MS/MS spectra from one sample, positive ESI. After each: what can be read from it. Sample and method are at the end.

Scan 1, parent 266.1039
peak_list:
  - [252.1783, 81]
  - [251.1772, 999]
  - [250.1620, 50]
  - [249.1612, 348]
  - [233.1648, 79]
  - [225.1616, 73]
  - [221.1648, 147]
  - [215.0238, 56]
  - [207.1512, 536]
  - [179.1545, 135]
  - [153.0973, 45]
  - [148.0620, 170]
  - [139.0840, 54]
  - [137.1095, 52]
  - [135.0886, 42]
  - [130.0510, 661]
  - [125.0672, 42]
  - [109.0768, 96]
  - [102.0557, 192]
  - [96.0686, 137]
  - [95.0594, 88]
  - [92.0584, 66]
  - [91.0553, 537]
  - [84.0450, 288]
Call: The ion is C13H16NO5+. Much of the strong signal is not assigned to this ion. Retention 2.7 min.

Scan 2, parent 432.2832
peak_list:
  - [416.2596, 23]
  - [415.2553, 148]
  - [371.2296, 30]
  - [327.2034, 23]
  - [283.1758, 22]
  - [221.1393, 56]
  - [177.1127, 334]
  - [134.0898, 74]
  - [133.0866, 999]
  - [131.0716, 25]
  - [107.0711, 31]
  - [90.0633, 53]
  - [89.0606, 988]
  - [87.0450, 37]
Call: Likely Nonaethylene glycol, OCCOCCOCCOCCOCCOCCOCCOCCOCCO (C18H38O10, [M+NH4]+). Retention 3.0 min.
Ranked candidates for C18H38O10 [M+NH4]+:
Nonaethylene glycol, OCCOCCOCCOCCOCCOCCOCCOCCOCCO 0.88
not listed 0.12
Fragment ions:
415.2553 C18H39O10+ (NH3 lost)
221.1393 C10H21O5+ from *CCOCCOCCOCCOCCO
177.1127 C8H17O4+ from *CCOCCOCCOCCO
133.0866 C6H13O3+ from *CCOCCOCCO
89.0606 C4H9O2+ from *CCOCCO

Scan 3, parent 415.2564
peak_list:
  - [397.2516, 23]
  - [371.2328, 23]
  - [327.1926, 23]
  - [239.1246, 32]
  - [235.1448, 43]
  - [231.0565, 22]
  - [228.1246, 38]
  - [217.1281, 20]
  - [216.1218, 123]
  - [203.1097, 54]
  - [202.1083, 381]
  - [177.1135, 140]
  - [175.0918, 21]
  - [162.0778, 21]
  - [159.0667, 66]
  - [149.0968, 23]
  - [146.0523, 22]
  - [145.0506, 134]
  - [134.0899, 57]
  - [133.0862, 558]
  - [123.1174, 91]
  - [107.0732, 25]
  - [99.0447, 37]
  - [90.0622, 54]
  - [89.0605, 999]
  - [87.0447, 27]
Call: Likely Nonaethylene glycol, OCCOCCOCCOCCOCCOCCOCCOCCOCCO (C18H38O10, [M+H]+). Retention 3.0 min.
Ranked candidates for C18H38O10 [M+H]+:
Nonaethylene glycol, OCCOCCOCCOCCOCCOCCOCCOCCOCCO 0.78
not listed 0.22
Fragment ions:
177.1135 C8H17O4+ from *CCOCCOCCOCCO
159.0667 C7H11O4+
145.0506 C6H9O4+
133.0862 C6H13O3+ from *CCOCCOCCO
123.1174 C9H15+
89.0605 C4H9O2+ from *CCOCCO

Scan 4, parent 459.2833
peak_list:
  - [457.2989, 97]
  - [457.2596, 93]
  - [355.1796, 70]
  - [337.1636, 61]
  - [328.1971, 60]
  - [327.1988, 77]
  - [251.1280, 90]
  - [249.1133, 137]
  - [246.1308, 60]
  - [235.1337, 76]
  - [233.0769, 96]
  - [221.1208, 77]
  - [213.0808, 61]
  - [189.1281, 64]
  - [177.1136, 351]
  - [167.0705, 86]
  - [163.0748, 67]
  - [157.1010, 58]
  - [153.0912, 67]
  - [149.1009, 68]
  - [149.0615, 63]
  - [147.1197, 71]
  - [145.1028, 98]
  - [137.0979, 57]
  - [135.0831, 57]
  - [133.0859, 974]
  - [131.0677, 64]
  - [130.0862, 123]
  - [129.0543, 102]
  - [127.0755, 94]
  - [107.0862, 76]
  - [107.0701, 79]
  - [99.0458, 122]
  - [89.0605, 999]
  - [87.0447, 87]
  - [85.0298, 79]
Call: Likely decaethylene glycol, OCCOCCOCCOCCOCCOCCOCCOCCOCCOCCO (C20H42O11, [M+H]+). Retention 3.1 min.
Ranked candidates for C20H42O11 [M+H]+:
decaethylene glycol, OCCOCCOCCOCCOCCOCCOCCOCCOCCOCCO 0.81
not listed 0.19
Fragment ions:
327.1988 C14H31O8+ from *OCCOCCOCCOCCOCCOCCOCCO
251.1280 C14H19O4+
249.1133 C14H17O4+
235.1337 C14H19O3+
189.1281 C13H17O+
177.1136 C8H17O4+ from *CCOCCOCCOCCO
167.0705 C9H11O3+
163.0748 C10H11O2+
157.1010 C12H13+
153.0912 C9H13O2+
145.1028 C11H13+
133.0859 C6H13O3+ from *CCOCCOCCO
129.0543 C6H9O3+
127.0755 C7H11O2+
107.0862 C8H11+
107.0701 C4H11O3+ from *OCCOCCO
99.0458 C5H7O2+
89.0605 C4H9O2+ from *CCOCCO
87.0447 C4H7O2+
85.0298 C4H5O2+

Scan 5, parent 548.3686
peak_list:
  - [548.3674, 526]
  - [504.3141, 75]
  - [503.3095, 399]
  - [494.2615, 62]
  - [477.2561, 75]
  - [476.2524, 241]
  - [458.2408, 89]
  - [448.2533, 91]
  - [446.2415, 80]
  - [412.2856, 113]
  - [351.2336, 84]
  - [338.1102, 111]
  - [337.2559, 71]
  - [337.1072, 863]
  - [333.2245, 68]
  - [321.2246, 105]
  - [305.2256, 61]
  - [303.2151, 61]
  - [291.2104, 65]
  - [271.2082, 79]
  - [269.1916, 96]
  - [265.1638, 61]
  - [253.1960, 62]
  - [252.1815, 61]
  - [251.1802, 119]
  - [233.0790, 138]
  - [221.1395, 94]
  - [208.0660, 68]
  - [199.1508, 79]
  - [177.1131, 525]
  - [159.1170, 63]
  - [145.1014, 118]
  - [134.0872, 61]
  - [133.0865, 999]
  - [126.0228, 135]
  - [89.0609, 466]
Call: Likely formula C24H50O12 ([M+NH4]+, ion C24H54NO12+). This scan alone may not settle the call. Retention 3.2 min.
Ranked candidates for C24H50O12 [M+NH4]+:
CCOCCOCCOCCOCCOCCOCCOCCOCCOCCOCCOCCO (in silico) 0.11
not listed 0.89
Fragment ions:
548.3674 C24H54NO12+ (precursor)
503.3095 C22H47O12+ (C2H7N lost)
412.2856 C19H42NO8+ (C5H12O4 lost)
337.2559 C17H37O6+
291.2104 C22H27+
271.2082 C19H27O+
269.1916 C19H25O+
265.1638 C12H25O6+
253.1960 C19H25+
252.1815 C11H26NO5+
251.1802 C19H23+
233.0790 C13H13O4+
221.1395 C10H21O5+
177.1131 C8H17O4+
159.1170 C12H15+
145.1014 C11H13+
133.0865 C6H13O3+
89.0609 C4H9O2+

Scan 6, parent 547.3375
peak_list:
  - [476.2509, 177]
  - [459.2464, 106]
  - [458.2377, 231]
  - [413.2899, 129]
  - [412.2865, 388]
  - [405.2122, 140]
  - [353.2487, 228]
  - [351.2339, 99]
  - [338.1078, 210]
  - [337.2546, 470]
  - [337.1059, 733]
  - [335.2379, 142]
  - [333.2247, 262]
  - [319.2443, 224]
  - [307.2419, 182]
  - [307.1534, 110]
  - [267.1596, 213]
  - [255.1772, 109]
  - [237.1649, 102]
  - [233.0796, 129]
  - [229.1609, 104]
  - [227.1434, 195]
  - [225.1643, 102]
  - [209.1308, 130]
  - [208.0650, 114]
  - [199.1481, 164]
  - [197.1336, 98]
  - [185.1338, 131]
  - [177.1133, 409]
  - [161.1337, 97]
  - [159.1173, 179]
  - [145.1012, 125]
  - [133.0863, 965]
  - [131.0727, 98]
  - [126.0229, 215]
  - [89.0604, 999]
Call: Likely dodecaethylene glycol, OCCOCCOCCOCCOCCOCCOCCOCCOCCOCCOCCOCCO (C24H50O13, [M+H]+). This scan alone may not settle the call. Retention 3.3 min.
Ranked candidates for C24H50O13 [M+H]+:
dodecaethylene glycol, OCCOCCOCCOCCOCCOCCOCCOCCOCCOCCOCCOCCO 0.76
OCCOCCOCCOCCOCCOCCCCOCCOCCOCCOCCOCCOO 0.06
not listed 0.18
Fragment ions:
459.2464 C19H39O12+ (C5H12O lost)
353.2487 C17H37O7+ (C7H14O6 lost)
351.2339 C17H35O7+ (C7H16O6 lost)
337.2546 C17H37O6+
319.2443 C17H35O5+
267.1596 C15H23O4+
237.1649 C18H21+
233.0796 C13H13O4+
229.1609 C16H21O+
227.1434 C16H19O+
225.1643 C17H21+
209.1308 C16H17+
199.1481 C15H19+
197.1336 C15H17+
185.1338 C14H17+
177.1133 C8H17O4+ from *CCOCCOCCOCCO
161.1337 C12H17+
159.1173 C12H15+
145.1012 C11H13+
133.0863 C6H13O3+ from *CCOCCOCCO
89.0604 C4H9O2+ from *CCOCCO

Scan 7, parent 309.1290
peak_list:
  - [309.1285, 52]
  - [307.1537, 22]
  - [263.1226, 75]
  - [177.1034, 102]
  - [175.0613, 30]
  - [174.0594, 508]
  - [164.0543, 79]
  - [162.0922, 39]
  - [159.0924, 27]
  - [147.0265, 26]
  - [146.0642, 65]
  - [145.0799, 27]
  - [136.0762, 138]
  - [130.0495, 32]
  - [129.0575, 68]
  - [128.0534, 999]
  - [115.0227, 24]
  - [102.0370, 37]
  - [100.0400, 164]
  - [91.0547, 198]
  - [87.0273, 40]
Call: Likely benzylpenilloic acid, CC1(C)SC(CNC(=O)Cc2ccccc2)NC1C(=O)O (C15H20N2O3S, [M+H]+). Class: Carboxylic acids and derivatives. Retention 3.3 min.
Ranked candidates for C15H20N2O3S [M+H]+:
benzylpenilloic acid, CC1(C)SC(CNC(=O)Cc2ccccc2)NC1C(=O)O 0.78
not listed 0.22
Fragment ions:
309.1285 C15H21N2O3S+ (precursor)
263.1226 C14H19N2OS+ (CH2O2 lost)
174.0594 C7H12NO2S+ from *CC1NC(C(=O)O)C(C)(C)S1
164.0543 C9H10NS+ (C6H11NO3 lost)
146.0642 C6H12NOS+ (C9H9NO2 lost)
136.0762 C8H10NO+ from *NC(=O)Cc1ccccc1
128.0534 C6H10NS+ (C9H11NO3 lost)
100.0400 C4H6NO2+
91.0547 C7H7+ benzyl/tropylium

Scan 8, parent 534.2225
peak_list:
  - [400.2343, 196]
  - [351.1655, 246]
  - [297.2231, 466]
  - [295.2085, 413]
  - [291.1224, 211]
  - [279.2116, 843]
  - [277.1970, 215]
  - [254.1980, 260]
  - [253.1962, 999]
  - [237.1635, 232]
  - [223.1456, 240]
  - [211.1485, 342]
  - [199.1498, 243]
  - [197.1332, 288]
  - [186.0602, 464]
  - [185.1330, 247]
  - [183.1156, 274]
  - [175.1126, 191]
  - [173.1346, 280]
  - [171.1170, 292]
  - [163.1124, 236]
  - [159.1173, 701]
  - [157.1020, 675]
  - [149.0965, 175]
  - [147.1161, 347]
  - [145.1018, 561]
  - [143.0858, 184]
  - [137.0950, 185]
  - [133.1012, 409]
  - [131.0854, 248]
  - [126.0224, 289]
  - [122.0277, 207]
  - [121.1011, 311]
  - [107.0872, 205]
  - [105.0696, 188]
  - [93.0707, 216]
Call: Low-mass fragments fit 143.0858 C11H11+, 107.0872 C8H11+, 93.0707 C7H9+. No confident formula. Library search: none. Retention 3.5 min.

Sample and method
Source: Homo sapiens
Mass spectrometer: maXis
Preparation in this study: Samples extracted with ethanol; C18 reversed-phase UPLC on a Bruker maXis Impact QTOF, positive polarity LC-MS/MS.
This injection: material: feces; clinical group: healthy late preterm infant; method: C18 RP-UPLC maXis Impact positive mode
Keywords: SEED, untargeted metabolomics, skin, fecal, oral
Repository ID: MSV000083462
